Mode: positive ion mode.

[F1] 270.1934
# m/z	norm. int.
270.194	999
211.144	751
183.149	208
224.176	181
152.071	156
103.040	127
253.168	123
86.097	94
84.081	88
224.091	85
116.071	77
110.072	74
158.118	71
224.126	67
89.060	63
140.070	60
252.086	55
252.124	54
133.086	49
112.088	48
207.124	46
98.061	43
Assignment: Best ion formula, uncertain: C12H24N5O2+. This scan alone may not settle the call. It comes off at 2.3 min.
Peak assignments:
  84.081: C5H10N+
  86.097: C5H12N+
  98.061: C5H8NO+
  110.072: C5H8N3+
  112.088: C5H10N3+
  116.071: C5H10NO2+
  140.070: C7H10NO2+
  152.071: C8H10NO2+
  158.118: C8H16NO2+
  183.149: C10H19N2O+ (C2H5N3O lost)
  207.124: C10H15N4O+ (C2H9NO lost)
  211.144: C11H19N2O2+ (CH5N3 lost)
  270.194: C12H24N5O2+ (precursor)
Ranked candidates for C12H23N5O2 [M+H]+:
  cyclo(L-Leu-Arg), CC(C)CC1NC(=O)C(CCCNC(=N)N)NC1=O (0.19)
  CCC(C)C1NC(=O)C(CCCNC(=N)N)NC1=O (in silico) (0.04)
  something else (0.77)

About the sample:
Source: Mus musculus
Acquired on: Q Exactive
Preparation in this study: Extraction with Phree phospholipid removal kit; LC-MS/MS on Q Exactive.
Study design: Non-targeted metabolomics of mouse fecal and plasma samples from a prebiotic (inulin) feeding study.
Treatment: inulin prebiotic
Extract: Phree phospholipid removal kit
Material: feces
Project: Plasma and Fecal Samples
